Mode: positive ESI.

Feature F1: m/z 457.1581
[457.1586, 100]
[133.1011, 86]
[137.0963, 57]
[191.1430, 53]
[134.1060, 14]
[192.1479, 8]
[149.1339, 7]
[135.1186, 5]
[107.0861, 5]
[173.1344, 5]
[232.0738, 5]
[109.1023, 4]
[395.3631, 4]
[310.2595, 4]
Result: Likely formula C21H26N2O8 ([M+Na]+, ion C21H26N2NaO8+). Likely class: Benzene and substituted derivatives. This ion alone may not settle the call. Retention 178 s.
Assigned peaks: 107.0861: C8H11+; 133.1011: C10H13+; 137.0963: C9H13O+; 191.1430: C13H19O+; 232.0738: C14H11NNaO+; 457.1586: C21H26N2NaO8+ (precursor)

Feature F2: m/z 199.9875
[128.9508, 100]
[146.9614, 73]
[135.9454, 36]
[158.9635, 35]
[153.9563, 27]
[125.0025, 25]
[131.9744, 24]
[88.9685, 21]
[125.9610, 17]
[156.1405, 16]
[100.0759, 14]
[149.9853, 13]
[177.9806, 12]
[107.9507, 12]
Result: Likely inorganic or metal-containing ion. Retention 174 s.

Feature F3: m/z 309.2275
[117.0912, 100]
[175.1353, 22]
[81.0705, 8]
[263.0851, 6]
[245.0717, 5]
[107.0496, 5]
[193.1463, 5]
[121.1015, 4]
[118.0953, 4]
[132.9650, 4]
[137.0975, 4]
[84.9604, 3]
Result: Likely formula C15H32O6 ([M+H]+, ion C15H33O6+). A better scan would help confirm this. Retention 168 s.
Chance of each structure for C15H32O6 [M+H]+: PPG (5), CC(O)COC(C)COC(C)COC(C)COC(C)CO (0.20); OCCCOCCCOCCCOCCCOCCCO (0.07); CC(O)COCC(C)OC(C)COCC(C)OC(C)CO (0.03); something else (0.70)
Assigned peaks: 81.0705: C6H9+; 107.0496: C7H7O+; 117.0912: C6H13O2+; 121.1015: C9H13+

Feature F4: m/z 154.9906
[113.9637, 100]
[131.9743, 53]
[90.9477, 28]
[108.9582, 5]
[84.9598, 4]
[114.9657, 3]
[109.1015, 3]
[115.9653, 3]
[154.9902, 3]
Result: Likely inorganic or metal-containing ion. Retention 193 s.

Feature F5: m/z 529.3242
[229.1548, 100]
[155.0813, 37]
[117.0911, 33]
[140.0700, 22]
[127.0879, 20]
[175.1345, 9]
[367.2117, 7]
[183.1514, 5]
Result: Best ion formula, uncertain: C24H49O12+. This ion alone may not settle the call. Some main peaks are unassigned, so the spectrum may be mixed. Retention 169 s.

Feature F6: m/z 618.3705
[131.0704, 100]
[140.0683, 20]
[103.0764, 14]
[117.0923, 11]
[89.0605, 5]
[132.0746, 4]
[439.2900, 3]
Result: Best ion formula, uncertain: C27H56NO14+. Retention 185 s.
Assigned peaks: 89.0605: C4H9O2+; 131.0704: C6H11O3+

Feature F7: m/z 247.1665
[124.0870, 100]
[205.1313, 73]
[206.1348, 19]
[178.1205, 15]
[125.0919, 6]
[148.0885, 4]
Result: Best ion formula, uncertain: C12H19N6+. This spectrum alone may not be enough to confirm it. Retention 175 s.
Assigned peaks: 124.0870: C6H10N3+; 178.1205: C9H14N4+•; 205.1313: C10H15N5+•

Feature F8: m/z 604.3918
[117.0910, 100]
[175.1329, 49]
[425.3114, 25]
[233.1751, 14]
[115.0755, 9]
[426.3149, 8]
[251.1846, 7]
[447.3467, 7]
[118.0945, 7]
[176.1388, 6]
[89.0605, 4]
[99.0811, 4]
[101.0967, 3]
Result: Likely formula C27H54O13 ([M+NH4]+, ion C27H58NO13+). Retention 183 s.
Chance of each structure for C27H54O13 [M+NH4]+: CC(O)COC(C)COC(C)COC(C)COC(C)COC(C)COC(C)COC1OC(CO)C(O)C(O)C1O (in silico) (0.14); CC(CO)OCC(C)OCC(C)OCC(C)OCC(C)OCC(C)OCC(C)OC1OC(CO)C(O)C(O)C1O (in silico) (0.04); something else (0.82)
Assigned peaks: 89.0605: C4H9O2+; 115.0755: C6H11O2+; 117.0910: C6H13O2+; 175.1329: C9H19O3+; 233.1751: C12H25O4+; 251.1846: C12H27O5+; 425.3114: C21H45O8+

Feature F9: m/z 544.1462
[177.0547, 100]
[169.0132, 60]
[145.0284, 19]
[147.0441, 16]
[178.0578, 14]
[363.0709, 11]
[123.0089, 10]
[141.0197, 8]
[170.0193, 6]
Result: Likely formula C26H22O12 ([M+NH4]+, ion C26H26NO12+). Retention 200 s.
Assigned peaks: 145.0284: C9H5O2+; 147.0441: C9H7O2+; 169.0132: C7H5O5+; 177.0547: C10H9O3+; 363.0709: C17H15O9+

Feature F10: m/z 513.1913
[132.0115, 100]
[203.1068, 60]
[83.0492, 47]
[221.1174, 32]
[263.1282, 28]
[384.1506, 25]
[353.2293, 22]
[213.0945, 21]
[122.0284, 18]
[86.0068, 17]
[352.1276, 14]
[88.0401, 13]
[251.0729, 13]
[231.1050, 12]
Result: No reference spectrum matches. No confident formula. By mass alone: 88.0401 C3H6NO2+, 83.0492 C5H7O+. Retention 195 s.

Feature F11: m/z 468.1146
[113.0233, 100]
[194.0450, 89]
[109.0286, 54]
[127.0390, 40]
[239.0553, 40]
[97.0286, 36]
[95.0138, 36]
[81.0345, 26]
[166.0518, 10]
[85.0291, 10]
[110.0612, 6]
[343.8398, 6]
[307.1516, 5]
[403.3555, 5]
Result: Best ion formula, uncertain: C20H22NO12+. Retention 181 s.
Chance of each structure for C20H21NO12 [M+H]+: COc1ccc2c(c1)OC(OC1OC(COC(=O)c3ccco3)C(O)C(O)C1O)C(=O)N2O (in silico) (0.14); something else (0.86)
Assigned peaks: 81.0345: C5H5O+; 85.0291: C4H5O2+; 97.0286: C5H5O2+; 109.0286: C6H5O2+; 113.0233: C5H5O3+; 127.0390: C6H7O3+; 194.0450: C9H8NO4+; 239.0553: C11H11O6+

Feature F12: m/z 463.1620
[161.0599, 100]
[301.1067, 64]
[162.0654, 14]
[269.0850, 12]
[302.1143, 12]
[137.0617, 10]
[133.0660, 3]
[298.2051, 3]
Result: Best ion formula, uncertain: C23H27O10+. Retention 181 s.
Assigned peaks: 161.0599: C10H9O2+; 301.1067: C17H17O5+; 302.1143: C17H18O5+•

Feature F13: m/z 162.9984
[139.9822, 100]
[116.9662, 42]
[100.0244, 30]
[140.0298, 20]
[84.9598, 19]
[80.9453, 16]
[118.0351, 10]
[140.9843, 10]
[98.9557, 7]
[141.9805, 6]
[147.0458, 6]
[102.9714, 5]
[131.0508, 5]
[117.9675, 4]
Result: Likely inorganic or metal-containing ion. A better scan would help confirm this. Retention 199 s.

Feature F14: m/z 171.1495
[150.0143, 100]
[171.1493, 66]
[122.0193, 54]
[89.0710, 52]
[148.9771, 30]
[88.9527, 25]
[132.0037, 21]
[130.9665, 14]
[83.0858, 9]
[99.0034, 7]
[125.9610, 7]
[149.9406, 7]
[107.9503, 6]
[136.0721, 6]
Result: Best ion formula, uncertain: C9H19N2O+. This spectrum alone may not be enough to confirm it. Some main peaks are unassigned, so the spectrum may be mixed. Retention 176 s.

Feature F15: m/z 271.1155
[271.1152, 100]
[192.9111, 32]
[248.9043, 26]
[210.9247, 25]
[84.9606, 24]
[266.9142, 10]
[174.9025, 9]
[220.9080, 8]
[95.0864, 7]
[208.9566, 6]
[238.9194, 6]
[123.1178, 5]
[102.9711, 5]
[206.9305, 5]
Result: Likely inorganic or metal-containing ion. Retention 198 s.

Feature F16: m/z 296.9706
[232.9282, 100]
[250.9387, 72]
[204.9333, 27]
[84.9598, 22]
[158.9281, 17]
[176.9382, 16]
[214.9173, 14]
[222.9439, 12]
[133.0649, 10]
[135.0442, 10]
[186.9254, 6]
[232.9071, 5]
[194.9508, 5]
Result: Likely inorganic or metal-containing ion. Retention 187 s.

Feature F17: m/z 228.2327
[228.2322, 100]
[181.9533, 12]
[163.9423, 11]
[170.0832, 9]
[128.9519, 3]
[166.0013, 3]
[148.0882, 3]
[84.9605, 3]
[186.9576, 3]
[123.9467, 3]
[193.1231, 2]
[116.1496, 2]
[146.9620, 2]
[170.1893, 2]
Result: Likely inorganic or metal-containing ion. Retention 193 s.

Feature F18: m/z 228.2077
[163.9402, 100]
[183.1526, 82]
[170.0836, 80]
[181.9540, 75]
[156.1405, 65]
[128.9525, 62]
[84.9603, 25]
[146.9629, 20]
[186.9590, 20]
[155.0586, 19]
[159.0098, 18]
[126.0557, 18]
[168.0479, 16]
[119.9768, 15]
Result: Best ion formula, uncertain: C12H26N3O+. A better scan would help confirm this. Retention 178 s.

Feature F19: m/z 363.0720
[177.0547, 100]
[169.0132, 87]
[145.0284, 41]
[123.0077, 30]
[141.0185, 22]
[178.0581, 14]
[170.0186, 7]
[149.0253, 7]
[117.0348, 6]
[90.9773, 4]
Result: Likely formula C17H14O9 ([M+H]+, ion C17H15O9+). Retention 200 s.
Assigned peaks: 141.0185: C6H5O4+; 145.0284: C9H5O2+; 169.0132: C7H5O5+; 177.0547: C10H9O3+

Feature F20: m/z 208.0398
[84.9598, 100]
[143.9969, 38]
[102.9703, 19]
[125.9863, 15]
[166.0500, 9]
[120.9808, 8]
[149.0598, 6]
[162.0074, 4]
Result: Probably not a sample metabolite as such: calcium adduct ion, CaC7H10N3O2+. Retention 194 s.

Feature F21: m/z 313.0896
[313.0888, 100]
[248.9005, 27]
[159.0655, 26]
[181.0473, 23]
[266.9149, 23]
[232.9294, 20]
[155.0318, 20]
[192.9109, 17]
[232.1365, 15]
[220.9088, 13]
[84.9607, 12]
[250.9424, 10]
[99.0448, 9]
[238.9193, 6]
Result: Best ion formula, uncertain: C12H18NaO8+. Retention 183 s.

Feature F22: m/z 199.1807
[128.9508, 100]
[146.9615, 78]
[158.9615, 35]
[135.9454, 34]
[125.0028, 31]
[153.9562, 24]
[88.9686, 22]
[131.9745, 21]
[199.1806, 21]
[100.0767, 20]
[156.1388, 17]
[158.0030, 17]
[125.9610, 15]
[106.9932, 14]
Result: Best ion formula, uncertain: C11H23N2O+. This spectrum alone may not be enough to confirm it. Some main peaks are unassigned, so the spectrum may be mixed. Retention 174 s.

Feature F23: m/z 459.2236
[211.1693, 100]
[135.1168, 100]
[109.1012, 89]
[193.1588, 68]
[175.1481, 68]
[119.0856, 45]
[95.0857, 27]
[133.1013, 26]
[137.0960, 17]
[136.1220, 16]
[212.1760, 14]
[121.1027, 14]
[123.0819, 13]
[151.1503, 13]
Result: Tentatively CC1=CC(=O)CC(C)(C)C1CCC(C)OC1OC(COC(=O)CC(=O)O)C(O)C(O)C1O or a related isomer (C22H34O10, [M+H]+). Likely class: Fatty Acyls. Retention 179 s.
Chance of each structure for C22H34O10 [M+H]+: CC1=CC(=O)CC(C)(C)C1CCC(C)OC1OC(COC(=O)CC(=O)O)C(O)C(O)C1O (0.69); something else (0.31)
Assigned peaks: 95.0857: C7H11+; 109.1012: C8H13+; 119.0856: C9H11+; 133.1013: C10H13+; 135.1168: C10H15+; 137.0960: C9H13O+; 175.1481: C13H19+; 193.1588: C13H21O+; 211.1693: C13H23O2+

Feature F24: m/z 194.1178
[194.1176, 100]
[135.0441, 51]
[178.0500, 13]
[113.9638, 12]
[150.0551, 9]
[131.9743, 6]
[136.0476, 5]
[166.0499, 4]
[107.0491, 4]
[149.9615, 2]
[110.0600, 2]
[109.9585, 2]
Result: Likely formula C11H15NO2 ([M+H]+, ion C11H16NO2+). Retention 174 s.
Assigned peaks: 107.0491: C7H7O+ (loss of C4H9NO); 135.0441: C8H7O2+ (loss of C3H9N); 150.0551: C8H8NO2+ (loss of C3H8); 194.1176: C11H16NO2+ (precursor)

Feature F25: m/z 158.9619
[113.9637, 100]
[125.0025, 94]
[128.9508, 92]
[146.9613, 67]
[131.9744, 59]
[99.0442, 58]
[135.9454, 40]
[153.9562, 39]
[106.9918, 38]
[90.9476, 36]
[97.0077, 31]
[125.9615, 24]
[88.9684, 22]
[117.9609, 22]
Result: Likely inorganic or metal-containing ion. Retention 182 s.

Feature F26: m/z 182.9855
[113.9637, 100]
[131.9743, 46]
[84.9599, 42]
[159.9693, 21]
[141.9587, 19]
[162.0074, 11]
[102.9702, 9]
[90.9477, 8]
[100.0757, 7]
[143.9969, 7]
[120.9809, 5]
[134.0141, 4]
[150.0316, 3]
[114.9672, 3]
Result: Likely inorganic or metal-containing ion. Retention 194 s.

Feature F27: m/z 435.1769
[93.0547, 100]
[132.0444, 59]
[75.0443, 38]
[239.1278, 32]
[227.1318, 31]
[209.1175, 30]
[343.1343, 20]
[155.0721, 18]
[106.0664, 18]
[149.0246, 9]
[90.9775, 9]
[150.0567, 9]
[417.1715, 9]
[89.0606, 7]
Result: Likely formula C21H26N2O8 ([M+H]+, ion C21H27N2O8+). Likely class: Benzene and substituted derivatives. A better scan would help confirm this. Retention 172 s.
Chance of each structure for C21H26N2O8 [M+H]+: O=C(Nc1ccc(Cc2ccc(NC(=O)OCC(O)CO)cc2)cc1)OCC(O)CO (in silico) (0.15); something else (0.85)
Assigned peaks: 75.0443: C3H7O2+; 89.0606: C4H9O2+; 93.0547: C3H9O3+; 132.0444: C8H6NO+; 155.0721: C11H9N+•; 209.1175: C12H17O3+; 227.1318: C15H17NO+•; 239.1278: C13H19O4+

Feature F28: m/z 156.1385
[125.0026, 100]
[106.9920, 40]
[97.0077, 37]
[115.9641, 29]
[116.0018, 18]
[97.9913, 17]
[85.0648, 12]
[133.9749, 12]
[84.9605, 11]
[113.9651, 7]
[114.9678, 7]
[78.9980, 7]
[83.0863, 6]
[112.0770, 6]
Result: Composition C9H18NO+; not identified further. Possibly formed in the source. Some main peaks are unassigned, so the spectrum may be mixed. Retention 173 s.

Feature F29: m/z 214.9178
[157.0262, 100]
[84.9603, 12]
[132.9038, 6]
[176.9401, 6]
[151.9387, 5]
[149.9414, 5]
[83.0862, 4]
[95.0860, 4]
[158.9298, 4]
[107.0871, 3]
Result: Likely inorganic or metal-containing ion. Retention 184 s.

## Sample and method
Source: Zea mays
Instrument: Q-Exactive
Preparation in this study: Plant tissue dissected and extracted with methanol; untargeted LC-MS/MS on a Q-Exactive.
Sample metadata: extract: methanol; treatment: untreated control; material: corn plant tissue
Dataset: Corn-Bacillus Interaction V
Keywords: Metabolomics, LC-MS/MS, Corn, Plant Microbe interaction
